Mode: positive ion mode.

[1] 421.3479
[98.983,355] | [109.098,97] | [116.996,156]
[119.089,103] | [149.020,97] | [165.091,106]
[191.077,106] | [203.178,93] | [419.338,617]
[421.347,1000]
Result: Ion formula probably C30H45O+. May be an in-source fragment. Some main peaks are unassigned, so the spectrum may be mixed. Eluted at 531 s.

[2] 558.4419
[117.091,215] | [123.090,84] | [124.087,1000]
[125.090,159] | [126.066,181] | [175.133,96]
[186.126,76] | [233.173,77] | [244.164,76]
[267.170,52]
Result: Low-mass fragments fit 124.087 C6H10N3+, 117.091 C6H13O2+. Eluted at 532 s.

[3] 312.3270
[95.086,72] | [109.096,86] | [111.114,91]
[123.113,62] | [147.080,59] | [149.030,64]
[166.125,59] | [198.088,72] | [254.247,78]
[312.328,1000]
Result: Ion formula probably C20H42NO+. This scan alone may not settle the call. Eluted at 532 s.

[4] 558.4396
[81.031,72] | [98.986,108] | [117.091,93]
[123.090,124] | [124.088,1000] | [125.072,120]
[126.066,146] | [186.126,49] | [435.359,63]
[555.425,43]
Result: Low-mass fragments fit 126.066 C5H8N3O+, 124.088 C6H10N3+, 117.091 C6H13O2+. Eluted at 533 s.

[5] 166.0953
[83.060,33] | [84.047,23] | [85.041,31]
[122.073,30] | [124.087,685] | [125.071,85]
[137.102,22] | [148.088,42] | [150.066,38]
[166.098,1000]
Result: C8H12N3O+; most likely C8H11N3O as [M+H]+. No structure assigned. Eluted at 533 s.
Possible structures for C8H11N3O [M+H]+ (probability): CC(=O)Nc1ccc(C)c(N)n1 (in silico), p=0.08; CC(=O)Nc1cc(C)cc(N)n1 (in silico), p=0.04; CC(=O)Nc1nc(N)ccc1C (in silico), p=0.03; something else, p=0.85
Annotated peaks: 166.098: precursor; 150.066: C7H8N3O+ loss of CH4; 148.088: C8H10N3+ loss of H2O; 125.071: C6H9N2O+ loss of C2H3N; 124.087: C6H10N3+ loss of C2H2O; 85.041: C3H5N2O+ loss of C5H7N; 83.060: C4H7N2+ loss of C4H5NO

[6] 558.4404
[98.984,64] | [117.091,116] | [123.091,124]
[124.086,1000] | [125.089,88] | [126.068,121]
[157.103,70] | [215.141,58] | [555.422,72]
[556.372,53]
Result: Low-mass fragments fit 117.091 C6H13O2+. Eluted at 534 s.

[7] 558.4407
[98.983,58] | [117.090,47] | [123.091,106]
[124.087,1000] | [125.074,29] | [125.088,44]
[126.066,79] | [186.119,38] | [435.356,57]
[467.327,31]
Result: Low-mass fragments fit 126.066 C5H8N3O+, 124.087 C6H10N3+. Eluted at 536 s.

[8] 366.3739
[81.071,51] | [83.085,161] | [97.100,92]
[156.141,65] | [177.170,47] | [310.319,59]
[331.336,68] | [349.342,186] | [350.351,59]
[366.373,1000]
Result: Ion formula C24H48NO+; adduct and structure open. This scan alone may not settle the call. Eluted at 538 s.

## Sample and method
Source: Homo sapiens
Instrument: maXis impact HD
Method: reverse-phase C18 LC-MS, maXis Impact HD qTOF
Extract: 90% ethanol-water
Material: stool (fecal swab)
Dataset: American Gut Phase 1 - Metabolomics
MassIVE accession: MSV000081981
